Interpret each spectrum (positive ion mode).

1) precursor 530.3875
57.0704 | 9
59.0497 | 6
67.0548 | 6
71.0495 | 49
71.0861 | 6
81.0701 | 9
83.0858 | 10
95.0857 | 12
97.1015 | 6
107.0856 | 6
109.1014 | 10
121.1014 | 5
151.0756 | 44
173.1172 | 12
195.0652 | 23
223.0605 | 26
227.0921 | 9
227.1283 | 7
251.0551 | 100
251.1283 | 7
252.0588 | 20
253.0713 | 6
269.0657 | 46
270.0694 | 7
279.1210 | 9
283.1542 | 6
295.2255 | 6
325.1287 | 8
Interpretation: Best ion formula, uncertain: C32H52NO5+. A better scan would help confirm this. (p = 0.59). tR 5.3 min.
Peak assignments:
  57.0704 C4H9+
  59.0497 C3H7O+
  67.0548 C5H7+
  71.0495 C4H7O+
  71.0861 C5H11+
  81.0701 C6H9+
  83.0858 C6H11+
  95.0857 C7H11+
  97.1015 C7H13+
  107.0856 C8H11+
  109.1014 C8H13+
  121.1014 C9H13+
  151.0756 C9H11O2+
  173.1172 C9H17O3+
  195.0652 C10H11O4+
  223.0605 C11H11O5+
  227.0921 C11H15O5+
  227.1283 C12H19O4+
  251.1283 C14H19O4+
  283.1542 C15H23O5+
  295.2255 C18H31O3+

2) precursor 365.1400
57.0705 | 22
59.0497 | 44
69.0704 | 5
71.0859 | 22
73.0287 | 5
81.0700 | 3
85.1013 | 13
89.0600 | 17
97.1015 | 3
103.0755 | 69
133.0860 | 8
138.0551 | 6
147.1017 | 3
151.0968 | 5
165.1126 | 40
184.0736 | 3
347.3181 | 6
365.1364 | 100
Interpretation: Fragments with one fitting formula: 89.0600 C4H9O2+, 85.1013 C6H13+, 73.0287 C3H5O2+, 71.0859 C5H11+, 69.0704 C5H9+, 59.0497 C3H7O+, 57.0705 C4H9+. Ranked ion formulas (unconfirmed): C22H21O5+ 0.25. tR 5.3 min.

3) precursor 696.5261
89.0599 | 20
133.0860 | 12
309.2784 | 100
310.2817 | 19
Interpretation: Tentatively CCCCCCCCC=CCCCCCCCC(=O)OCCOCCOCCOCCOCCOCCOCCOCCOCCO or a related isomer (C36H70O11, [M+NH4]+). Likely class: Fatty Acyls. (p = 0.65). tR 5.3 min.
Peak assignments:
  89.0599 C4H9O2+
  133.0860 C6H13O3+
  309.2784 C20H37O2+
Structure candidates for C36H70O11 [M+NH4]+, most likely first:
  CCCCCCCCC=CCCCCCCCC(=O)OCCOCCOCCOCCOCCOCCOCCOCCOCCO, p=65%
  not listed, p=35%

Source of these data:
Organism: Homo sapiens
Acquired on: Q Exactive
Material: feces
Extract: ethanol-water (9:1)
Time: day 2
Method: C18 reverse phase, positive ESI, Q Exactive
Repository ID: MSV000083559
